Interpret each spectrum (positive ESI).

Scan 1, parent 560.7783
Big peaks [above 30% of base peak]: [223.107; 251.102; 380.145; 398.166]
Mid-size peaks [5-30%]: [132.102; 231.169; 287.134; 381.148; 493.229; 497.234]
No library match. Formula: undetermined. Low-mass fragments fit 132.102 C6H14NO2+. It comes off at 244 s.

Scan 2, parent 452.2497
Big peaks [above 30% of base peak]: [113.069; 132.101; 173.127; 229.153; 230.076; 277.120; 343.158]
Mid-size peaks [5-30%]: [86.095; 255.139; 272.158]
Best ion formula, uncertain: C20H38NO10+. This spectrum alone may not be enough to confirm it. It comes off at 245 s.

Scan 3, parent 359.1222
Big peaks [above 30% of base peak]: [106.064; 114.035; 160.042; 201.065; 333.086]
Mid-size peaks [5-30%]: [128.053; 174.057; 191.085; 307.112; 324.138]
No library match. Formula: undetermined. Low-mass fragments fit 106.064 C7H8N+. It comes off at 247 s.

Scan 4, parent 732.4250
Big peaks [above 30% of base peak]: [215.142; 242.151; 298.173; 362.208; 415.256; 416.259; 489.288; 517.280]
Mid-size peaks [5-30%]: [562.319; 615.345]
Likely formula C36H57N7O9 ([M+H]+, ion C36H58N7O9+). A better scan would help confirm this. Estimated probability 0.86. It comes off at 249 s.

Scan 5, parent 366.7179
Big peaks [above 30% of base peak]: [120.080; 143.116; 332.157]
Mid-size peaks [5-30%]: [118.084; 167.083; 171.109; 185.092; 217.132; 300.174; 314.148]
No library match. Formula: undetermined. Low-mass fragments fit 120.080 C8H10N+, 118.084 C5H12NO2+. Possible markers: 120.080 (phenylalanine immonium). It comes off at 254 s.

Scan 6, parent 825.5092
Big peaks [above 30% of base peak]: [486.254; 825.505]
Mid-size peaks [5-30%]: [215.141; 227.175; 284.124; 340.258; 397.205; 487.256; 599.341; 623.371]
Main product ions: 599.341 C31H51O11+, 340.258 C18H34N3O3+, 227.175 C12H23N2O2+. Best ion formula, uncertain: C39H69N8O11+. Estimated probability 0.76. It comes off at 255 s.

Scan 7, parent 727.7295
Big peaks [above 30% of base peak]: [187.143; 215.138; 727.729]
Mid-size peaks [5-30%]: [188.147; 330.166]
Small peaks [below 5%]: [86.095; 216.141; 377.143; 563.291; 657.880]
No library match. Candidate ion formulas, none certain: C45H95N2O4+ (score 0.11, explains 43%). It comes off at 259 s.

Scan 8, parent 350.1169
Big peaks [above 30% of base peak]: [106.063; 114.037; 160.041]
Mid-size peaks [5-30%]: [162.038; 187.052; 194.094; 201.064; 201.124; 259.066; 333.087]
Tentatively Ampicillin, CC1(C)SC2C(NC(=O)C(N)c3ccccc3)C(=O)N2C1C(=O)O or a related isomer (C16H19N3O4S, [M+H]+). Estimated probability 0.58. It comes off at 265 s.
Possible structures for C16H19N3O4S [M+H]+ (probability): Ampicillin, CC1(C)SC2C(NC(=O)C(N)c3ccccc3)C(=O)N2C1C(=O)O 58%; Penicillin T, CC1(C)SC2C(NC(=O)Cc3ccc(N)cc3)C(=O)N2C1C(=O)O 7%; CC1(C)SC(C2NC(=O)C(c3ccccc3)NC2=O)NC1C(=O)O 3%; not listed 32%

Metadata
Species: Homo sapiens
Acquired on: maXis
Extract: ethyl acetate and methanol
Material: sputum
Clinical group: cystic fibrosis
Method: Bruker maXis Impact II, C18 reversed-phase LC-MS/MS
Title: Longitudinal CF Sputum Samples
Keywords: Cystic Fibrosis
Accession: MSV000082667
